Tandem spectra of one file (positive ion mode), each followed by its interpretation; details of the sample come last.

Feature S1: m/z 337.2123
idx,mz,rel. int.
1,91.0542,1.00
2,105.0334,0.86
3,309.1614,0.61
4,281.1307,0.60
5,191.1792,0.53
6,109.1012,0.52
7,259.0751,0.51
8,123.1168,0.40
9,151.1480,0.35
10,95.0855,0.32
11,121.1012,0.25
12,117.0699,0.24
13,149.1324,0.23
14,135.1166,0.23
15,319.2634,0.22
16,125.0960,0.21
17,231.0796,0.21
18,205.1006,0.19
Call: By mass alone: 151.1480 C11H19+, 149.1324 C11H17+, 135.1166 C10H15+, 123.1168 C9H15+, 121.1012 C9H13+, 117.0699 C9H9+, 109.1012 C8H13+, 95.0855 C7H11+, 91.0542 C7H7+. Often a marker: 91.0542 (benzyl or tropylium); isomers are possible. RT = 15.4 min

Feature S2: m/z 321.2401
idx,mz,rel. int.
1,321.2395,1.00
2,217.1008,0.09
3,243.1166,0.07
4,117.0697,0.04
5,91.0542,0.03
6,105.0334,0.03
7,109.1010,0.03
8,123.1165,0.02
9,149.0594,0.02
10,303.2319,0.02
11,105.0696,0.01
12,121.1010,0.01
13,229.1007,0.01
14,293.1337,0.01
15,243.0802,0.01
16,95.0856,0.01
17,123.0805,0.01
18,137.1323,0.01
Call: Best ion formula, uncertain: C18H34NaO3+. This spectrum alone may not be enough to confirm it. RT = 15.4 min

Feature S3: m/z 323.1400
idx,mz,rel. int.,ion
1,323.1426,1.00,C24H19O+ precursor
2,105.0334,0.87,C7H5O+
3,295.1114,0.42,C22H15O+ loss of C2H4
4,245.0958,0.38,C18H13O+ loss of C6H6
5,305.1319,0.37,C24H17+ loss of H2O
6,91.0542,0.28,C7H7+
7,217.1009,0.23,C17H13+ loss of C7H6O
8,217.0645,0.15,C16H9O+ loss of C8H10
9,231.0800,0.12,C17H11O+ loss of C7H8
10,245.0475,0.11,
11,167.0852,0.10,C13H11+ loss of C11H8O
12,219.1166,0.09,C17H15+ loss of C7H4O
13,117.0699,0.08,C9H9+
14,219.0804,0.08,C16H11O+ loss of C8H8
15,245.1322,0.07,
16,205.1010,0.07,C16H13+ loss of C8H6O
17,193.1008,0.06,C15H13+ loss of C9H6O
18,109.1010,0.06,
Call: Best ion formula, uncertain: C24H19O+. (p = 0.77). RT = 15.8 min

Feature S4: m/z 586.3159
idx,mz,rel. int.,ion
1,419.2419,1.00,C24H35O6+ loss of C12H9N
2,475.2827,0.80,C31H39O4+ loss of C5H5NO2
3,569.3549,0.64,
4,551.3546,0.29,
5,135.0099,0.22,
6,265.1487,0.15,
7,327.2262,0.12,
8,191.0771,0.11,
9,568.4481,0.10,
10,457.2967,0.07,
11,433.2886,0.06,C33H37+ loss of C3H7NO6
12,159.1041,0.06,
13,325.2828,0.05,
14,539.3842,0.04,
15,173.0338,0.04,
16,267.1579,0.04,
17,420.1775,0.02,
18,550.3248,0.02,
Call: Tentatively CC(C)(c1ccc(O)cc1)c1ccc(OCC(O)COc2ccc(C(C)(C)c3ccc(OCC4CO4)cc3)cc2)cc1 (C36H40O6, [M+NH4]+). Likely class: Benzene and substituted derivatives. This scan alone may not settle the call. (p = 0.52). RT = 16.0 min.
Structure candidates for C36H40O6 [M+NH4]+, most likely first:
  0.52 CC(C)(c1ccc(O)cc1)c1ccc(OCC(O)COc2ccc(C(C)(C)c3ccc(OCC4CO4)cc3)cc2)cc1
  0.11 CC1(C)c2ccc(cc2)OCC(O)COc2ccc(cc2)C(C)(C)c2ccc(cc2)OCC(O)COc2ccc1cc2
  0.37 not listed

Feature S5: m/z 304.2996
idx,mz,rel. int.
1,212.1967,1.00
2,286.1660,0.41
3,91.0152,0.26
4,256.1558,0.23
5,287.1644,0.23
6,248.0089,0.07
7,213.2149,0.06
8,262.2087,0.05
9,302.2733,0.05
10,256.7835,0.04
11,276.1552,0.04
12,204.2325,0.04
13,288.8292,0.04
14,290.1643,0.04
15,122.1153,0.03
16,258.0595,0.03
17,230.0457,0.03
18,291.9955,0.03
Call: Best ion formula, uncertain: C21H38N+. This scan alone may not settle the call. Some main peaks are unassigned, so the spectrum may be mixed. RT = 16.2 min

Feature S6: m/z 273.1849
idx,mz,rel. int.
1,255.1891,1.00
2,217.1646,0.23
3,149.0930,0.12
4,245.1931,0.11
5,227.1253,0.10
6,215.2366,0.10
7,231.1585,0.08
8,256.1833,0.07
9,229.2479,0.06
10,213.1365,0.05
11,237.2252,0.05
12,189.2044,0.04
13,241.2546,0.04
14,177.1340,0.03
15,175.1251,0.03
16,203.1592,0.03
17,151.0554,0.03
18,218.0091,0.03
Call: The ion is C18H25O2+. This scan alone may not settle the call. Some main peaks are unassigned, so the spectrum may be mixed. RT = 16.4 min

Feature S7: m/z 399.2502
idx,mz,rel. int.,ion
1,199.0726,1.00,C6H16O5P+
2,299.1613,0.22,C12H28O6P+ loss of C6H12O
3,381.3148,0.21,
4,143.0101,0.21,C2H8O5P+
5,101.0960,0.18,C6H13O+
6,177.1273,0.10,C12H17O+
7,98.9841,0.10,H4O4P+
8,193.1007,0.10,
9,217.1007,0.08,
10,91.0542,0.07,C7H7+
11,124.9997,0.06,C2H6O4P+
12,167.0849,0.05,C13H11+
13,117.0698,0.05,C9H9+
14,243.0995,0.04,C8H20O6P+ loss of C10H20O
15,97.0646,0.04,
16,191.0856,0.04,
17,205.1008,0.03,
18,295.1475,0.03,
Call: [M+H]+ of C18H39O7P; probably Tri(butoxyethyl)phosphate, CCCCOCCOP(=O)(OCCOCCCC)OCCOCCCC or a near isomer. Likely class: Organic phosphoric acids and derivatives. (p = 0.87). RT = 16.4 min.
Structure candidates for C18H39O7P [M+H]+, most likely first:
  0.44 Tri(butoxyethyl)phosphate, CCCCOCCOP(=O)(OCCOCCCC)OCCOCCCC
  0.56 not listed

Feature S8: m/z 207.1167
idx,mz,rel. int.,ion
1,91.0543,1.00,C7H7+ loss of C9H8
2,207.1167,0.67,C16H15+ precursor
3,129.0697,0.53,C10H9+ loss of C6H6
4,105.0335,0.04,
5,149.0960,0.04,
6,151.0753,0.04,
7,189.1272,0.03,
8,163.1117,0.02,
9,161.0963,0.02,
Call: Best ion formula, uncertain: C16H15+. (p = 0.51). RT = 16.6 min

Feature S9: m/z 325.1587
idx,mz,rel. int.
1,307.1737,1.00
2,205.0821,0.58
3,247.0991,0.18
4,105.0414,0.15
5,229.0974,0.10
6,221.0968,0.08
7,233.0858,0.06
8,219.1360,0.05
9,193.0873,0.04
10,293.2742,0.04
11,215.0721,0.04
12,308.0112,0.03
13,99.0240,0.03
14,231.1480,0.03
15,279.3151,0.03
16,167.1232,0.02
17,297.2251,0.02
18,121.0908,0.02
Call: The ion is C24H21O+. This scan alone may not settle the call. Some main peaks are unassigned, so the spectrum may be mixed. RT = 16.7 min

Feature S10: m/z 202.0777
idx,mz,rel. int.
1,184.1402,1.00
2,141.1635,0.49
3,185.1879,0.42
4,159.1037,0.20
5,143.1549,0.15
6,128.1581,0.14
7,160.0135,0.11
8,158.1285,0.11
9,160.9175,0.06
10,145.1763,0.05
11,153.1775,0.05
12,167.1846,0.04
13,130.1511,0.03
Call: Unassigned. RT = 16.8 min

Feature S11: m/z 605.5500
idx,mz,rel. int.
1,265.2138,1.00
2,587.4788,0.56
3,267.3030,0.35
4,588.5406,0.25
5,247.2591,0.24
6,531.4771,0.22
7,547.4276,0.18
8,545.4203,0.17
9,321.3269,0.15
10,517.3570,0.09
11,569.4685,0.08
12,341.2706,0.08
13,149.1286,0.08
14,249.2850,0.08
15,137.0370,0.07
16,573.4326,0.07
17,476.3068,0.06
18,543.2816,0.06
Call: The ion is C39H73O4+. This scan alone may not settle the call. RT = 17.0 min

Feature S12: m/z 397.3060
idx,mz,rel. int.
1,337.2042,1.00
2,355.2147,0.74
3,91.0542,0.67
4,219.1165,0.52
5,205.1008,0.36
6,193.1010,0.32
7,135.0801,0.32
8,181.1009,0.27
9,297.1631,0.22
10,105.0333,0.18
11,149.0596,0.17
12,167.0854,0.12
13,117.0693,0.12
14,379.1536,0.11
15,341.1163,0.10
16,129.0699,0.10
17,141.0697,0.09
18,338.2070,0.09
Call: By mass alone: 141.0697 C11H9+, 129.0699 C10H9+, 117.0693 C9H9+, 91.0542 C7H7+. Often a marker: 91.0542 (benzyl or tropylium); isomers are possible. RT = 17.0 min

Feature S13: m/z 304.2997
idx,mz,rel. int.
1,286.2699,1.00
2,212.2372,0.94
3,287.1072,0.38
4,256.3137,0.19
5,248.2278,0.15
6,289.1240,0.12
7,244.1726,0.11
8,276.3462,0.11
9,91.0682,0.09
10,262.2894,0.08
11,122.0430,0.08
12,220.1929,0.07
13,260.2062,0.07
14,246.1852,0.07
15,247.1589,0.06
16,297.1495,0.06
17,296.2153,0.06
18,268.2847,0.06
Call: Best ion formula, uncertain: C21H38N+. Some main peaks are unassigned, so the spectrum may be mixed. RT = 17.3 min

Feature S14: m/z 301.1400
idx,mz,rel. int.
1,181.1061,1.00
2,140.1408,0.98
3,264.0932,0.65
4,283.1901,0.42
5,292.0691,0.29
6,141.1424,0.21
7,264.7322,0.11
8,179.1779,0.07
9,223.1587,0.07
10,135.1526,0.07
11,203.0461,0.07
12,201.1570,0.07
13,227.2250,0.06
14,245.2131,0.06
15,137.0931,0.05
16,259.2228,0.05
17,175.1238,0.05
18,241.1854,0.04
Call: The ion is C16H22NaO4+. Another ion of the same compound would help confirm this. Some main peaks are unassigned, so the spectrum may be mixed. RT = 17.3 min

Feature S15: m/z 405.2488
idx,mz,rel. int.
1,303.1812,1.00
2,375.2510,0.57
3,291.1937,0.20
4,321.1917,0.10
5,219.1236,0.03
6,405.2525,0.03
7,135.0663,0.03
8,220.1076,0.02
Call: Tentative formulas, best first: C21H33N4O4+ (100% of fragment height). RT = 17.3 min

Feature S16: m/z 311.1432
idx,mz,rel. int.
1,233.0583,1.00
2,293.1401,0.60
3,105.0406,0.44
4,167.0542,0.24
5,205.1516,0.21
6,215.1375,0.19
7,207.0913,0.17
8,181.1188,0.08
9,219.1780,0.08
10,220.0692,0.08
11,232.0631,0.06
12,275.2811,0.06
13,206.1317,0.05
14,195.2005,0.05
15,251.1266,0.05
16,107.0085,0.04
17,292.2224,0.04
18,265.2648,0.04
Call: The ion is C23H19O+. This scan alone may not settle the call. Some main peaks are unassigned, so the spectrum may be mixed. RT = 17.6 min

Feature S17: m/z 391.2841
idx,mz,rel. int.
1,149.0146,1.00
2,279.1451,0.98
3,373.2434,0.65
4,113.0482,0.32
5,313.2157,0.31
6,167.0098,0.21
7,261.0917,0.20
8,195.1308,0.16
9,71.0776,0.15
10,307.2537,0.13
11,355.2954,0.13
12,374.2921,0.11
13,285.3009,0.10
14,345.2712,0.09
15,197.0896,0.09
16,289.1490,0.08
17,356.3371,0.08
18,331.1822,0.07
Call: The ion is C24H39O4+. This scan alone may not settle the call. Some main peaks are unassigned, so the spectrum may be mixed. RT = 17.6 min

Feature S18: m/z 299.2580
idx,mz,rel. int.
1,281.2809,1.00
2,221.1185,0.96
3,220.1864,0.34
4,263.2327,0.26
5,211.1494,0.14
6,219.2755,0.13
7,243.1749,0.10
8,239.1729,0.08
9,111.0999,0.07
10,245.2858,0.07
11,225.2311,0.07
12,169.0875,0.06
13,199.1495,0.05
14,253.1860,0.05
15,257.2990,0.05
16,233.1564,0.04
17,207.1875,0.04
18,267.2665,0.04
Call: Best ion formula, uncertain: C18H35O3+. Another ion of the same compound would help confirm this. Some main peaks are unassigned, so the spectrum may be mixed. RT = 17.8 min

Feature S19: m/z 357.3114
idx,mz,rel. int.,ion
1,105.0334,1.00,C7H5O+
2,219.1165,0.73,
3,91.0541,0.69,C7H7+
4,117.0698,0.43,C9H9+
5,167.0852,0.30,
6,105.0698,0.26,C8H9+
7,133.0643,0.24,C9H9O+
8,237.1267,0.23,
9,315.1246,0.22,
10,301.1238,0.19,
11,217.1009,0.15,
12,221.0957,0.14,
13,339.1729,0.11,
14,131.0856,0.10,C10H11+
15,235.1114,0.09,
16,321.2070,0.09,
17,237.0909,0.07,
18,193.0994,0.06,
Call: Best ion formula, uncertain: C20H41N2O3+. Another ion of the same compound would help confirm this. (p = 0.79). RT = 17.8 min

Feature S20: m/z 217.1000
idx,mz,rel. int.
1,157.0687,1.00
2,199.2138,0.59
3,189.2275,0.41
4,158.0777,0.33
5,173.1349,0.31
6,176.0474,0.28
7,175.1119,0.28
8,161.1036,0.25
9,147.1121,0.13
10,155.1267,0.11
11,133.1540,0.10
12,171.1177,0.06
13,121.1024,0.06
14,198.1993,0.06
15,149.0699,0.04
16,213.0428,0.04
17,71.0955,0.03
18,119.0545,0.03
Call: Best ion formula, uncertain: C17H13+. Possibly formed in the source. Some main peaks are unassigned, so the spectrum may be mixed. RT = 17.9 min

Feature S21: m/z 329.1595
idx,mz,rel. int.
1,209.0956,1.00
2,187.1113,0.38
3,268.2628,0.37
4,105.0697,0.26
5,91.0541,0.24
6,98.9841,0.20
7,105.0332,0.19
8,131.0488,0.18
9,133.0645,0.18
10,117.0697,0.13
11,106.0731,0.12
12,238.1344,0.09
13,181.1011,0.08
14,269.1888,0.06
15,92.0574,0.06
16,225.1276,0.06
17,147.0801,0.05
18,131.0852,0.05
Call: By mass alone: 131.0852 C10H11+, 117.0697 C9H9+, 105.0697 C8H9+, 91.0541 C7H7+. Often a marker: 91.0541 (benzyl or tropylium); isomers are possible. RT = 18.4 min

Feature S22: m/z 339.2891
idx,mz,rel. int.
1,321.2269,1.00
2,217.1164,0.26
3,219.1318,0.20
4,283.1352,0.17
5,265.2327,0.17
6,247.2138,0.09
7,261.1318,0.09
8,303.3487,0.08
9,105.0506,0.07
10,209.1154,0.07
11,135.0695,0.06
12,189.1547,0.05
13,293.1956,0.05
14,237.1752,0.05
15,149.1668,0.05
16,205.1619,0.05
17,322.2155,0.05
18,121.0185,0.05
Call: The ion is C21H39O3+. This scan alone may not settle the call. Some main peaks are unassigned, so the spectrum may be mixed. RT = 18.6 min

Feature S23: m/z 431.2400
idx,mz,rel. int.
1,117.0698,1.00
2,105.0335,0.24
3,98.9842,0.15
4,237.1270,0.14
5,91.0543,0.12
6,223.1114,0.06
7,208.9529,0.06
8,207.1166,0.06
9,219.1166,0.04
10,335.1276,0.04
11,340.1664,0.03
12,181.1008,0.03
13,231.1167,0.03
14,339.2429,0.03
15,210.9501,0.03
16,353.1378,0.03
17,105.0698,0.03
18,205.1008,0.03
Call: By mass alone: 117.0698 C9H9+, 91.0543 C7H7+. Tentative formulas, best first: C18H40O9P+ (80% of fragment height). RT = 18.9 min

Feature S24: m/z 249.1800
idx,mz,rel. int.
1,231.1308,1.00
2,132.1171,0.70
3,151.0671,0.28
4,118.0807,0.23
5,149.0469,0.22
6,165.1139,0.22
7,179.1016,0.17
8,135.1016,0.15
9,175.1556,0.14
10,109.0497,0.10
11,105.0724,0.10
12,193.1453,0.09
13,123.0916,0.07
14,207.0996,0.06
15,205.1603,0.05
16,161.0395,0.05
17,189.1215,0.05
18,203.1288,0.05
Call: By mass alone: 135.1016 C6H15O3+. RT = 19.1 min

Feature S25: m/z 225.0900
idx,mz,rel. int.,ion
1,207.0812,1.00,C15H11O+ loss of H2O
2,197.0242,0.29,
3,105.0371,0.18,
4,189.2371,0.07,
5,109.1449,0.05,
6,123.1207,0.05,
7,137.1411,0.05,
8,179.2027,0.04,
9,208.1243,0.04,
10,97.0998,0.03,
11,183.1902,0.03,
12,167.1646,0.03,
13,147.1237,0.02,
14,71.0876,0.02,
15,141.1762,0.02,
Call: Ion C15H13O2+, likely [M+H]+ of C15H12O2; structure open. (p = 0.74). RT = 19.2 min

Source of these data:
Organism: Homo sapiens
Instrument: LTQ Orbitrap Velos
Preparation in this study: MPLEx chloroform/methanol extraction of cells; lipid (organic) phase dried and analysed by reversed-phase LC-MS/MS on LTQ Orbitrap Velos, positive mode, HSS T3 column.
Material: primary human airway epithelial cells
Time: 0 h
Extract: MPLEx chloroform/methanol, lipid phase
Method: lipidomics, positive mode, LC-MS/MS, LTQ Orbitrap Velos
Treatment: icMERS-CoV infection
Title: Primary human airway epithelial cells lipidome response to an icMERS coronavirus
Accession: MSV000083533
